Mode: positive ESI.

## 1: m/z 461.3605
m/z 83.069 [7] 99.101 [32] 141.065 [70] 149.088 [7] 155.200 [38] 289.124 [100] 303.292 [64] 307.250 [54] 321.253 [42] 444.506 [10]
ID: Ion formula C29H49O4+; adduct and structure open. This scan alone may not settle the call. Much of the strong signal is not assigned to this ion. Retention time: 49.4 min.

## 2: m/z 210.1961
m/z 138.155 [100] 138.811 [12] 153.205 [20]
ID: Ion formula C12H24N3+; adduct and structure open. This scan alone may not settle the call. Much of the strong signal is not assigned to this ion. Retention time: 55.0 min.

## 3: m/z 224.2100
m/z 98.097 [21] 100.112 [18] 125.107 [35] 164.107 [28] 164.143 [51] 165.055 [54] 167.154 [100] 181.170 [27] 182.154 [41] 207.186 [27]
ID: Ion formula probably C13H26N3+. The call may need more than this one scan. Estimated probability 0.79. Retention time: 43.1 min.
Peaks: m/z 98.097 C6H12N+; m/z 100.112 C6H14N+; m/z 125.107 C7H13N2+ loss of C6H13N; m/z 164.143 C11H18N+ loss of C2H8N2; m/z 167.154 C10H19N2+ loss of C3H7N; m/z 181.170 C11H21N2+ loss of C2H5N; m/z 207.186 C13H23N2+ loss of NH3

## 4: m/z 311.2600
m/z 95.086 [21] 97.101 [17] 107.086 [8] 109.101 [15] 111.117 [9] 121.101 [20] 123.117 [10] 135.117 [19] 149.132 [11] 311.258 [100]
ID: Ion formula C19H35O3+; adduct and structure open. Estimated probability 1.00. Retention time: 43.9 min.
Peaks: m/z 95.086 C7H11+; m/z 97.101 C7H13+; m/z 107.086 C8H11+; m/z 109.101 C8H13+; m/z 111.117 C8H15+; m/z 121.101 C9H13+; m/z 123.117 C9H15+; m/z 135.117 C10H15+; m/z 149.132 C11H17+; m/z 311.258 precursor

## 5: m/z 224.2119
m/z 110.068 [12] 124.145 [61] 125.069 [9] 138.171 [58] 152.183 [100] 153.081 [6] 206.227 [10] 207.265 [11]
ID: Ion formula C13H26N3+; adduct and structure open. This scan alone may not settle the call. Much of the strong signal is not assigned to this ion. Retention time: 41.6 min.

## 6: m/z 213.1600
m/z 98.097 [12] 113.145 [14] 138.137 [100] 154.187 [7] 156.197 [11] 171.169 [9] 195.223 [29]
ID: Ion formula C11H21N2O2+; adduct and structure open. This scan alone may not settle the call. Retention time: 47.9 min.

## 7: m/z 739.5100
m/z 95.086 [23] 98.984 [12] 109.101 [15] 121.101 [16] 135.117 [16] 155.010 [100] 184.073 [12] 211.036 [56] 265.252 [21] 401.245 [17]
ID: Fragments with one fitting formula: 135.117 C10H15+, 121.101 C9H13+, 109.101 C8H13+, 95.086 C7H11+. Tentative formulas, best first: C38H76O11P+ (97% of fragment height). Retention time: 50.0 min.

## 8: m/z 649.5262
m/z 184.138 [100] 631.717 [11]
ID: Likely formula C35H73N2O6P ([M+H]+, ion C35H74N2O6P+). This scan alone may not settle the call. Estimated probability 0.79. Retention time: 41.0 min.

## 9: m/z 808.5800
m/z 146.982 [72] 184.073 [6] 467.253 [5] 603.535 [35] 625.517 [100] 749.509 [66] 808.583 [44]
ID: Ion formula probably C44H84NNaO8P+. Likely class: Glycerophospholipids. Estimated probability 0.64. Retention time: 56.4 min.
Peaks: m/z 146.982 C2H5NaO4P+; m/z 467.253 C23H41NaO6P+; m/z 749.509 C41H75NaO8P+ loss of C3H9N; m/z 808.583 precursor

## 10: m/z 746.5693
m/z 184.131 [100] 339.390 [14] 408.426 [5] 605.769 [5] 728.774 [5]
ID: Ion formula probably C41H81NO8P+. This scan alone may not settle the call. Much of the strong signal is not assigned to this ion. Retention time: 53.8 min.

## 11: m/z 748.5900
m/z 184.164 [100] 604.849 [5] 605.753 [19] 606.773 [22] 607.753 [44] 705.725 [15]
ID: Ion formula probably C41H83NO8P+. This scan alone may not settle the call. Much of the strong signal is not assigned to this ion. Retention time: 57.3 min.

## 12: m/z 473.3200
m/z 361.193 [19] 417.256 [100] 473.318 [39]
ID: Ion formula probably C29H46O3P+. Estimated probability 0.72. Retention time: 37.2 min.
Ranked candidates for C29H45O3P [M+H]+: 30% CC(C)(C)c1ccc(OP(C)(=O)Oc2ccc(C(C)(C)C)cc2C(C)(C)C)c(C(C)(C)C)c1; 11% bis(2,4-ditert-butylphenyl) methyl phosphite, COP(Oc1ccc(C(C)(C)C)cc1C(C)(C)C)Oc1ccc(C(C)(C)C)cc1C(C)(C)C; 4% Cc1cc(C(C)(C)C)c(OP(O)Oc2ccc(C(C)(C)C)cc2C(C)(C)C)c(C(C)(C)C)c1; 3% Cc1cc(C(C)(C)C)cc(C(C)(C)C)c1OP(O)Oc1ccc(C(C)(C)C)cc1C(C)(C)C; 52% other
Peaks: m/z 361.193 C21H30O3P+; m/z 417.256 C25H38O3P+ loss of C4H8; m/z 473.318 precursor

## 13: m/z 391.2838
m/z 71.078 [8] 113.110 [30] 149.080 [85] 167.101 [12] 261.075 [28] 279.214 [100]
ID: Likely formula C24H38O4 ([M+H]+, ion C24H39O4+). Much of the strong signal is not assigned to this ion. Retention time: 37.5 min.

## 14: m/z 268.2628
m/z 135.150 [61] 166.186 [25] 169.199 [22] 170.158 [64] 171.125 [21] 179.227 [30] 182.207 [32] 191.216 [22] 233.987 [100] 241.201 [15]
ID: Ion formula C17H34NO+; adduct and structure open. This scan alone may not settle the call. Much of the strong signal is not assigned to this ion. Retention time: 39.8 min.

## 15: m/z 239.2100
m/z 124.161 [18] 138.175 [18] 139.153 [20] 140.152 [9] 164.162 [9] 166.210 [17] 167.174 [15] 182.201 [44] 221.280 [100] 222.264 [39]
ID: Ion formula probably C14H27N2O+. This scan alone may not settle the call. Much of the strong signal is not assigned to this ion. Retention time: 52.4 min.

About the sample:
Species: Homo sapiens
Mass spectrometer: LTQ Orbitrap Velos
Run details: treatment: icMERS-CoV infection; time: 36 h; method: lipidomics LC-MS/MS positive mode, HSS T3 column, LTQ Orbitrap Velos; material: primary human airway epithelial cells
Project: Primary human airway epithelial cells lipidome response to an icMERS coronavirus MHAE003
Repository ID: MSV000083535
